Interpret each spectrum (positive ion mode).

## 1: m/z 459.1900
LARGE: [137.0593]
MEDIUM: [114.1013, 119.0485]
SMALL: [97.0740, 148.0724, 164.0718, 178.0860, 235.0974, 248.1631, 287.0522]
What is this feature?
Formula candidates: C19H29N6NaO4P+ 0.21. Small ions: 114.1013 C5H12N3+. Retention time: 273 s.

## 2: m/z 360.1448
LARGE: [137.0584, 206.0807 [C11H12NO3+ (C8H10O3 lost)]]
MEDIUM: [91.0547 [C7H7+], 119.0488 [C8H7O+], 148.0754 [C9H10NO+], 180.1006 [C10H14NO2+ (C9H8O4 lost)], 192.0641 [C10H10NO3+ (C9H12O3 lost)], 224.0897 [C11H14NO4+ (C8H8O2 lost)], 360.1430 [C19H22NO6+ precursor]]
SMALL: [207.0829]
What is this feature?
Ion C19H22NO6+, likely [M+H]+ of C19H21NO6; structure open. Class: Phenols. Estimated probability 0.79. Retention time: 269 s.

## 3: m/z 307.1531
LARGE: [137.0587]
MEDIUM: [91.0548 [C7H7+], 119.0490 [C8H7O+ (C9H16O4 lost)]]
SMALL: [138.0616]
What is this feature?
Ion C17H23O5+, likely [M+H]+ of C17H22O5; structure open. Class: Phenols. Estimated probability 0.82. Retention time: 276 s.

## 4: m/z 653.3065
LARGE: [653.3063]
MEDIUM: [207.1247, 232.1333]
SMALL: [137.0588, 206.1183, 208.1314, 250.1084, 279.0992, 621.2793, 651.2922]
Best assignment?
Formula candidates: C35H45N2O10+ 0.21. Mass differences fit CH4O to 621.2793. Retention time: 268 s.

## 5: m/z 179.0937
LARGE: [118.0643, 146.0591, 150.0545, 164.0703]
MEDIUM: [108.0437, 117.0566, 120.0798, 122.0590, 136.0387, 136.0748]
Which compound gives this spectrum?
Small ions: 120.0798 C8H10N+, 118.0643 C8H8N+. Often a marker: 120.0798 (phenylalanine immonium); isomers are possible. Retention time: 278 s.

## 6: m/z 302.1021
LARGE: [242.0809 [C14H12NO3+ (C2H4O2 lost)], 270.0770, 302.1021 [C16H16NO5+ precursor]]
MEDIUM: [210.0540 [C13H8NO2+ (C3H8O3 lost)], 214.0849 [C13H12NO2+ (C3H4O3 lost)], 227.0583, 238.0491 [C14H8NO3+ (C2H8O2 lost)], 259.0807, 271.0809, 272.0551 [C14H10NO5+ (C2H6 lost)]]
Best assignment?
Ion C16H16NO5+, likely [M+H]+ of C16H15NO5; structure open. Estimated probability 0.89. Retention time: 278 s.

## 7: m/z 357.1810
LARGE: [293.1291 [C18H17N2O2+ (C2H8O2 lost)], 325.1543 [C19H21N2O3+ (CH4O lost)]]
MEDIUM: [137.0581, 265.1330 [C17H17N2O+ (C3H8O3 lost)], 294.1298, 297.1591 [C18H21N2O2+ (C2H4O2 lost)], 326.1568, 343.1651 [C19H23N2O4+ (CH2 lost)], 357.1808 [C20H25N2O4+ precursor]]
SMALL: [311.1368 [C18H19N2O3+ (C2H6O lost)]]
What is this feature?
Ion C20H25N2O4+, likely [M+H]+ of C20H24N2O4; structure open. Estimated probability 0.73. Retention time: 278 s.
Possible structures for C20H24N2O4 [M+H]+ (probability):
COC(=O)c1cncc(CCC(C)c2cncc(C(=O)OC)c2C)c1C 0.24
other 0.76

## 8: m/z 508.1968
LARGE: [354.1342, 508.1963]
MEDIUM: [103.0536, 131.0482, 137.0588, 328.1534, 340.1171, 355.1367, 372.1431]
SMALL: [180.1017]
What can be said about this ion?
Small ions: 103.0536 C8H7+. Retention time: 274 s.

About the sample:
Source given for the study: food metagenome
Mass spectrometer: maXis
Run details: extract: ethanol-water (19:1); food source: plant; material: tomato cherry tomato sauce; method: C18 reverse phase, positive ESI, maXis Impact HD
Project: GFOP - Food - Italy - Italy plate2
Tags: food, Italy
